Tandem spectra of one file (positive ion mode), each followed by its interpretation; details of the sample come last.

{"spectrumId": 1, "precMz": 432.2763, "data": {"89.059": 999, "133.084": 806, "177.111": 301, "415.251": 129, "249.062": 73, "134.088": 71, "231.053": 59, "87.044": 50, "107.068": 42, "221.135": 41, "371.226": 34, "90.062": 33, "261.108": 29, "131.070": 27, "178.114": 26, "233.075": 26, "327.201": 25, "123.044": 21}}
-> Likely Nonaethylene glycol, OCCOCCOCCOCCOCCOCCOCCOCCOCCO (C18H38O10, [M+NH4]+). RT 3.0 min.
Annotated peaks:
415.251 = C18H39O10+ loss of NH3
221.135 = C10H21O5+
177.111 = C8H17O4+
133.084 = C6H13O3+
89.059 = C4H9O2+
87.044 = C4H7O2+
Chance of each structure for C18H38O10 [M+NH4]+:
0.78 Nonaethylene glycol, OCCOCCOCCOCCOCCOCCOCCOCCOCCO
0.22 not listed

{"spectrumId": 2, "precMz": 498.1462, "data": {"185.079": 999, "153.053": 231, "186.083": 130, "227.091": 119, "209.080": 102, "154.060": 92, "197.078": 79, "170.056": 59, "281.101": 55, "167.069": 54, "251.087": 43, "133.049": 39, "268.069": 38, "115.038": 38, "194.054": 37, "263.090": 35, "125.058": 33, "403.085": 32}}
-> Best ion formula, uncertain: C19H29N3NaO9S+. This ion alone may not settle the call. RT 2.5 min.

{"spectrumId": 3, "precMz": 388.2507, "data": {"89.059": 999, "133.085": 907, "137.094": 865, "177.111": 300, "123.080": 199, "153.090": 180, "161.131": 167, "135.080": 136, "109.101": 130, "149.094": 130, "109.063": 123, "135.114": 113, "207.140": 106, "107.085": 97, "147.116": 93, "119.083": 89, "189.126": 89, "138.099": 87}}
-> [M+NH4]+ of C16H34O9; best candidate, uncertain: Octaethylene glycol, OCCOCCOCCOCCOCCOCCOCCOCCO. RT 2.8 min.
Annotated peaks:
189.126 = C13H17O+ loss of C3H21NO8
177.111 = C8H17O4+
161.131 = C12H17+
153.090 = C9H13O2+
149.094 = C10H13O+
147.116 = C11H15+
137.094 = C9H13O+
135.080 = C9H11O+
133.085 = C6H13O3+
123.080 = C8H11O+
109.101 = C8H13+
107.085 = C8H11+
89.059 = C4H9O2+
Chance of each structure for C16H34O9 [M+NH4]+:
0.60 Octaethylene glycol, OCCOCCOCCOCCOCCOCCOCCOCCO
0.40 not listed

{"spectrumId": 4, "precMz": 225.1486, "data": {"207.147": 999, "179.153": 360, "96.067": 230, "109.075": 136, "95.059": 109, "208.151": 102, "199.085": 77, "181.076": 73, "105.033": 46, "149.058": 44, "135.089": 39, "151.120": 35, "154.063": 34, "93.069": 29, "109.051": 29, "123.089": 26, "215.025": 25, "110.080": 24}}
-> Best ion formula, uncertain: C13H21O3+. This ion alone may not settle the call. Some main peaks are unassigned, so the spectrum may be mixed. RT 2.8 min.

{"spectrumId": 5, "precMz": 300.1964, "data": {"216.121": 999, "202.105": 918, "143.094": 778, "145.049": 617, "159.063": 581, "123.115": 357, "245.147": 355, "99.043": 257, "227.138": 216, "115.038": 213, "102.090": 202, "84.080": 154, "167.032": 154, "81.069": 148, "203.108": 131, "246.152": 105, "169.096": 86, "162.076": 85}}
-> Low-mass fragments fit 84.080 C5H10N+. Possible markers: 84.080 (lysine or pipecolate immonium). RT 2.9 min.

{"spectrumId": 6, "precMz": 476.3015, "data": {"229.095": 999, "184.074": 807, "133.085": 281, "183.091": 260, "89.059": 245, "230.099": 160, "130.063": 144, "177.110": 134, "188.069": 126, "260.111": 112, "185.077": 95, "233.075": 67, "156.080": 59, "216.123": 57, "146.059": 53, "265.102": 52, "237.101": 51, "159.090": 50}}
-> Low-mass fragments fit 89.059 C4H9O2+. Possible markers: 89.059 (polyethylene glycol unit). Tentative formulas, best first: C22H42N3O8+, score 0.10. RT 3.1 min.

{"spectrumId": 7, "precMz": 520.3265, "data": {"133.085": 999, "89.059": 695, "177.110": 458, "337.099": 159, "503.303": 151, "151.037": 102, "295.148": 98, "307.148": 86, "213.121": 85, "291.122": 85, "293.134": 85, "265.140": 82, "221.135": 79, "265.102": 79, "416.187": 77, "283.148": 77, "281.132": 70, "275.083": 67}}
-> Likely undecaethylene glycol, OCCOCCOCCOCCOCCOCCOCCOCCOCCOCCOCCO (C22H46O12, [M+NH4]+). This scan alone may not settle the call. RT 3.2 min.
Annotated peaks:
503.303 = C22H47O12+ loss of NH3
265.140 = C15H21O4+
177.110 = C8H17O4+
151.037 = C8H7O3+
133.085 = C6H13O3+
89.059 = C4H9O2+
Chance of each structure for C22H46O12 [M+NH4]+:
0.79 undecaethylene glycol, OCCOCCOCCOCCOCCOCCOCCOCCOCCOCCOCCO
0.05 CCOC(O)COCCOCCOCCOCCOCCOCCOCCOCCOCCO
0.16 not listed

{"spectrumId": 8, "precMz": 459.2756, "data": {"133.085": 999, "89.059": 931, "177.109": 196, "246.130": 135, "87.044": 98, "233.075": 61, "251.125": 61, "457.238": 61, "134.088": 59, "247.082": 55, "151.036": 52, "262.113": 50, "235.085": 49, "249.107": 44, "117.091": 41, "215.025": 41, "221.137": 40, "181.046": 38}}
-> Likely decaethylene glycol, OCCOCCOCCOCCOCCOCCOCCOCCOCCOCCO (C20H42O11, [M+H]+). Likely class: Organooxygen compounds. RT 3.1 min.
Annotated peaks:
251.125 = C14H19O4+
247.082 = C10H15O7+
133.085 = C6H13O3+
117.091 = C6H13O2+
89.059 = C4H9O2+
87.044 = C4H7O2+
Chance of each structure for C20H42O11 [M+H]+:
0.87 decaethylene glycol, OCCOCCOCCOCCOCCOCCOCCOCCOCCOCCO
0.13 not listed

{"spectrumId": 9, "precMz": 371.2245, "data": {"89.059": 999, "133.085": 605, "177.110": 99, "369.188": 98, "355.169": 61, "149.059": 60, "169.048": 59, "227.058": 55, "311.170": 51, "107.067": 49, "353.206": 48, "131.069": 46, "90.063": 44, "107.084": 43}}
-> Likely Octaethylene glycol, OCCOCCOCCOCCOCCOCCOCCOCCO (C16H34O9, [M+H]+). Likely class: Organooxygen compounds. RT 2.8 min.
Annotated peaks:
311.170 = C13H27O8+ loss of C3H8O
177.110 = C8H17O4+ loss of C8H18O5
169.048 = C8H9O4+
149.059 = C9H9O2+
133.085 = C6H13O3+
131.069 = C6H11O3+
107.084 = C8H11+
89.059 = C4H9O2+
Chance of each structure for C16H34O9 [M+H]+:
0.90 Octaethylene glycol, OCCOCCOCCOCCOCCOCCOCCOCCO
0.10 not listed

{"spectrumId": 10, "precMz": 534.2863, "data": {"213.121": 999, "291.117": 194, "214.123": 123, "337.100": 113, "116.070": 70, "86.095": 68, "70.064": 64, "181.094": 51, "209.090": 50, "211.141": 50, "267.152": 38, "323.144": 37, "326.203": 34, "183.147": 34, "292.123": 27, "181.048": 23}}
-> C26H40N5O7+; most likely C26H39N5O7 as [M+H]+. No structure assigned. This scan alone may not settle the call. RT 3.2 min.
Annotated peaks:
337.100 = C15H17N2O7+ loss of C11H23N3
181.094 = C4H13N4O4+
116.070 = C5H10NO2+
86.095 = C5H12N+
70.064 = C4H8N+

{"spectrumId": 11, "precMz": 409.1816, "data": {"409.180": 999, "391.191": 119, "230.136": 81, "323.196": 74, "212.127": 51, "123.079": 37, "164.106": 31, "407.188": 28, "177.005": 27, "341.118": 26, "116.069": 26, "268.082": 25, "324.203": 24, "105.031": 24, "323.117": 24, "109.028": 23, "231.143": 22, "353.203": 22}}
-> Losses from the precursor: C5H8 to 341.118. Low-mass fragments fit 116.069 C5H10NO2+. RT 2.7 min.

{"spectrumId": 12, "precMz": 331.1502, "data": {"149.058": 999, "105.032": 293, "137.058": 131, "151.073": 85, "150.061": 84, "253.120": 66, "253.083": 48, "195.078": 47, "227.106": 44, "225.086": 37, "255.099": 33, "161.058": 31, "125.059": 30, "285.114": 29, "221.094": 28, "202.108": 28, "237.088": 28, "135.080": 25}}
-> C19H23O5+; most likely C19H22O5 as [M+H]+. No structure assigned. This scan alone may not settle the call. RT 3.3 min.
Annotated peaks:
253.120 = C17H17O2+ loss of C2H6O3
253.083 = C16H13O3+ loss of C3H10O2
227.106 = C15H15O2+ loss of C4H8O3
195.078 = C14H11O+ loss of C5H12O4
149.058 = C9H9O2+ loss of C10H14O3
137.058 = C8H9O2+ loss of C11H14O3
105.032 = C7H5O+

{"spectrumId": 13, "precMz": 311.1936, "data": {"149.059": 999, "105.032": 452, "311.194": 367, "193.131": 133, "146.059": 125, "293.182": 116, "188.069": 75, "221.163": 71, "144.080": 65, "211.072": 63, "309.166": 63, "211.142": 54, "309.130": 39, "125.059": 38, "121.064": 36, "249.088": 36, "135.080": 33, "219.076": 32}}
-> Best ion formula, uncertain: C16H27N2O4+. This scan alone may not settle the call. RT 3.0 min.
Annotated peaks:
311.194 = C16H27N2O4+ precursor
221.163 = C13H21N2O+ loss of C3H6O3
211.142 = C11H19N2O2+ loss of C5H8O2
211.072 = C9H11N2O4+ loss of C7H16
149.059 = C9H9O2+ loss of C7H18N2O2
146.059 = C9H8NO+ loss of C7H19NO3
144.080 = C10H10N+ loss of C6H17NO4
105.032 = C7H5O+

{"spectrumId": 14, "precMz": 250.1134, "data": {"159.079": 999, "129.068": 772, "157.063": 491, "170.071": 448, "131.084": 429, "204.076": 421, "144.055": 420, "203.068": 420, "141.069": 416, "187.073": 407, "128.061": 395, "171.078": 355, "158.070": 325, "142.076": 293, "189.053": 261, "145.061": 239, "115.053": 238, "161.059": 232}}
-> Composition C14H17O4+; not identified further. What was isolated is the M+1 isotope of that ion. RT 3.1 min.

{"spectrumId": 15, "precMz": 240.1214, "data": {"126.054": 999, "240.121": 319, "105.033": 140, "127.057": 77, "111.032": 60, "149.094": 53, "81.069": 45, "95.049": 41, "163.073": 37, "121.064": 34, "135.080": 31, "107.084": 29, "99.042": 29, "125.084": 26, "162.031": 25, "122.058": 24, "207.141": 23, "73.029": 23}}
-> C12H18NO4+; most likely C12H17NO4 as [M+H]+. No structure assigned. RT 2.8 min.
Annotated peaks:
240.121 = C12H18NO4+ precursor
149.094 = C10H13O+ loss of C2H5NO3
126.054 = C6H8NO2+ loss of C6H10O2
105.033 = C7H5O+ loss of C5H13NO3
95.049 = C6H7O+ loss of C6H11NO3
81.069 = C6H9+ loss of C6H9NO4

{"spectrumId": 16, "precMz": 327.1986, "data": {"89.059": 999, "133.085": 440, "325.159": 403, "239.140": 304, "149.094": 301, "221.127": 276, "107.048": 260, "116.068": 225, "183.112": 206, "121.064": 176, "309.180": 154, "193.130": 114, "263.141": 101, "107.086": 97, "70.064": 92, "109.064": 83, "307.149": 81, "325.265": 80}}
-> C18H31O3S+; most likely C18H30O3S as [M+H]+. No structure assigned. This scan alone may not settle the call. RT 2.6 min.
Annotated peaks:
149.094 = C10H13O+ loss of C8H18O2S
121.064 = C8H9O+
109.064 = C7H9O+
107.086 = C8H11+
107.048 = C7H7O+

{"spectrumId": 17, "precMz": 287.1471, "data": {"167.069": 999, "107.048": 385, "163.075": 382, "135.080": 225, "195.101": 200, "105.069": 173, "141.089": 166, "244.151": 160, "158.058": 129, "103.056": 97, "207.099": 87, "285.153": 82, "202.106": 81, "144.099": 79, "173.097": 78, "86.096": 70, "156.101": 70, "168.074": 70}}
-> [M+H]+ of C14H22O6; best candidate, uncertain: COc1cc(CCCO)cc(OC)c1OC(CO)CO. This scan alone may not settle the call. RT 2.8 min.
Annotated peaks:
207.099 = C12H15O3+ loss of C2H8O3
195.101 = C11H15O3+ loss of C3H8O3
173.097 = C12H13O+ loss of C2H10O5
167.069 = C9H11O3+ loss of C5H12O3
141.089 = C8H13O2+ loss of C6H10O4
135.080 = C9H11O+ loss of C5H12O5
107.048 = C7H7O+ loss of C7H16O5
105.069 = C8H9+ loss of C6H14O6
Chance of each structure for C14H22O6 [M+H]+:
0.58 COc1cc(CCCO)cc(OC)c1OC(CO)CO
0.42 not listed

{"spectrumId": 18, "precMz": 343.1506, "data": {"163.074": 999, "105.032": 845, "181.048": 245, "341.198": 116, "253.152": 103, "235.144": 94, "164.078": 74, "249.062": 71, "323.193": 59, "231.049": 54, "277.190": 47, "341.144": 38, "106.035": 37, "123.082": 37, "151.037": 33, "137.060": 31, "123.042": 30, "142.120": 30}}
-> Tentatively Di(propylene glycol) dibenzoate, CC(COCC(C)OC(=O)c1ccccc1)OC(=O)c1ccccc1 or a related isomer (C20H22O5, [M+H]+). This scan alone may not settle the call. RT 3.0 min.
Annotated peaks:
181.048 = C9H9O4+ loss of C11H14O
163.074 = C10H11O2+ loss of C10H12O3
105.032 = C7H5O+
Chance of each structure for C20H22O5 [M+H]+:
0.25 Di(propylene glycol) dibenzoate, CC(COCC(C)OC(=O)c1ccccc1)OC(=O)c1ccccc1
0.16 2-(2-benzoyloxypropoxy)propyl benzoate, CC(COC(=O)c1ccccc1)OCC(C)OC(=O)c1ccccc1
0.08 3-(3-benzoyloxypropoxy)propyl benzoate, O=C(OCCCOCCCOC(=O)c1ccccc1)c1ccccc1
0.51 not listed

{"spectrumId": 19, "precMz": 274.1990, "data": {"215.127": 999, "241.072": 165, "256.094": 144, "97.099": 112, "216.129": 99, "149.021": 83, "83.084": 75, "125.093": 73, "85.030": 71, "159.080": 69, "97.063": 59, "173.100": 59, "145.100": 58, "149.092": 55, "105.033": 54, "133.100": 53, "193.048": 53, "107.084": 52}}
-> C14H28NO4+; most likely C14H28NO4 as [M]+. No structure assigned. This scan alone may not settle the call. RT 3.0 min.
Annotated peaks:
215.127 = C11H19O4+ loss of C3H9N
145.100 = C11H13+ loss of C3H15NO4
133.100 = C10H13+ loss of C4H15NO4
107.084 = C8H11+ loss of C6H17NO4
105.033 = C7H5O+ loss of C7H23NO3
97.099 = C7H13+ loss of C7H15NO4
97.063 = C6H9O+ loss of C8H19NO3
85.030 = C4H5O2+ loss of C10H23NO2
83.084 = C6H11+ loss of C8H17NO4
Chance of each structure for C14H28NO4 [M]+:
0.16 2-(8-carboxyoctanoyloxy)ethyl-trimethylazanium, C[N+](C)(C)CCOC(=O)CCCCCCCC(=O)O (in silico)
0.84 not listed

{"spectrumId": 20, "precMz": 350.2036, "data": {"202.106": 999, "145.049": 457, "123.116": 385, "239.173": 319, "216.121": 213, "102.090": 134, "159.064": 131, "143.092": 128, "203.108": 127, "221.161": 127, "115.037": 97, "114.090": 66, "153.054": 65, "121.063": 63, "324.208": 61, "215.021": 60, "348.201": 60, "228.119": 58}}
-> Best ion formula, uncertain: C18H28N3O4+. This scan alone may not settle the call. RT 3.2 min.
Annotated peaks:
239.173 = C13H23N2O2+ loss of C5H5NO2
216.121 = C10H18NO4+ loss of C8H10N2
202.106 = C9H16NO4+ loss of C9H12N2
159.064 = C7H11O4+ loss of C11H17N3
153.054 = C8H9O3+ loss of C10H19N3O
145.049 = C6H9O4+
123.116 = C9H15+
114.090 = C6H12NO+
102.090 = C5H12NO+
Chance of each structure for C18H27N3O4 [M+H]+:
0.38 Ile-Ala-Phe, CCC(C)C(N)C(=O)NC(C)C(=O)NC(Cc1ccccc1)C(=O)O
0.03 Leu-Ala-Phe, CC(C)CC(N)C(=O)NC(C)C(=O)NC(Cc1ccccc1)C(=O)O
0.59 not listed

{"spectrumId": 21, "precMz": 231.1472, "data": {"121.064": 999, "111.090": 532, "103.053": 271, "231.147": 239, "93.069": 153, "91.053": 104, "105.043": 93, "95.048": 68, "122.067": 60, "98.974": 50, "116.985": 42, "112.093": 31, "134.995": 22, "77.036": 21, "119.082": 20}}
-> Composition C14H19N2O+; not identified further. This scan alone may not settle the call. RT 2.7 min.
Annotated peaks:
231.147 = C14H19N2O+ precursor
121.064 = C8H9O+ loss of C6H10N2
111.090 = C6H11N2+ loss of C8H8O
105.043 = C6H5N2+ loss of C8H14O
103.053 = C8H7+ loss of C6H12N2O
95.048 = C6H7O+ loss of C8H12N2
93.069 = C7H9+ loss of C7H10N2O
91.053 = C7H7+ loss of C7H12N2O

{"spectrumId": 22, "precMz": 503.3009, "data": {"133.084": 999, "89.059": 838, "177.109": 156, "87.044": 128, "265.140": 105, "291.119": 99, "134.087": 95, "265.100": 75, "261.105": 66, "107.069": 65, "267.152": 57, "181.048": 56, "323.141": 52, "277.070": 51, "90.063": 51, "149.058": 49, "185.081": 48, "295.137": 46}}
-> Likely undecaethylene glycol, OCCOCCOCCOCCOCCOCCOCCOCCOCCOCCOCCO (C22H46O12, [M+H]+). Likely class: Organooxygen compounds. This scan alone may not settle the call. RT 3.2 min.
Annotated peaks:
265.140 = C15H21O4+
185.081 = C9H13O4+
181.048 = C9H9O4+
149.058 = C9H9O2+
133.084 = C6H13O3+
107.069 = C4H11O3+
89.059 = C4H9O2+
87.044 = C4H7O2+
Chance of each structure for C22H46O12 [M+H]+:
0.76 undecaethylene glycol, OCCOCCOCCOCCOCCOCCOCCOCCOCCOCCOCCO
0.24 not listed

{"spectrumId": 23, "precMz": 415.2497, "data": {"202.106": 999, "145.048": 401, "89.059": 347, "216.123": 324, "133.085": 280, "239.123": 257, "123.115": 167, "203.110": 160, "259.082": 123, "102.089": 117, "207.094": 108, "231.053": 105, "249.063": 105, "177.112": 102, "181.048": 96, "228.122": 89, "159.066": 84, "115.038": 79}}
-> Best ion formula, uncertain: C18H39O10+. Some main peaks are unassigned, so the spectrum may be mixed. RT 3.0 min.

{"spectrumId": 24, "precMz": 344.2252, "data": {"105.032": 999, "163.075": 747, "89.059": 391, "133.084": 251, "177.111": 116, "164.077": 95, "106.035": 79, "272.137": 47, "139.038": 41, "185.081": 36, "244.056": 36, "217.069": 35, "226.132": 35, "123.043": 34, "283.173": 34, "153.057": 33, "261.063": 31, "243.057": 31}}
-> Likely heptaethylene glycol, OCCOCCOCCOCCOCCOCCOCCO (C14H30O8, [M+NH4]+). Likely class: Organooxygen compounds. RT 2.6 min.
Annotated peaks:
177.111 = C8H17O4+ loss of C6H17NO4
163.075 = C10H11O2+ loss of C4H23NO6
139.038 = C7H7O3+
133.084 = C6H13O3+
105.032 = C7H5O+
89.059 = C4H9O2+
Chance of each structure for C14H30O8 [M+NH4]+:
0.86 heptaethylene glycol, OCCOCCOCCOCCOCCOCCOCCO
0.14 not listed

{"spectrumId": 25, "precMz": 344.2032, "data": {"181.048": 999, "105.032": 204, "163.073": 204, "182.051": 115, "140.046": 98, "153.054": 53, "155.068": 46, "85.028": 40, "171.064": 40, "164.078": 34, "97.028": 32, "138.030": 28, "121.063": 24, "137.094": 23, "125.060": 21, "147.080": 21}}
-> Best ion formula, uncertain: C17H30NO6+. RT 3.3 min.
Annotated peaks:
181.048 = C9H9O4+ loss of C8H21NO2
163.073 = C10H11O2+ loss of C7H19NO4
155.068 = C8H11O3+ loss of C9H19NO3
153.054 = C8H9O3+ loss of C9H21NO3
105.032 = C7H5O+
85.028 = C4H5O2+

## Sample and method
Organism or sample type: Homo sapiens
Acquired on: maXis
Preparation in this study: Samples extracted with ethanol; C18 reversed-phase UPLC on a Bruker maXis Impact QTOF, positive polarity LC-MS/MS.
Clinical group: healthy late preterm infant
Method: C18 RP-UPLC maXis Impact positive mode
Material: feces
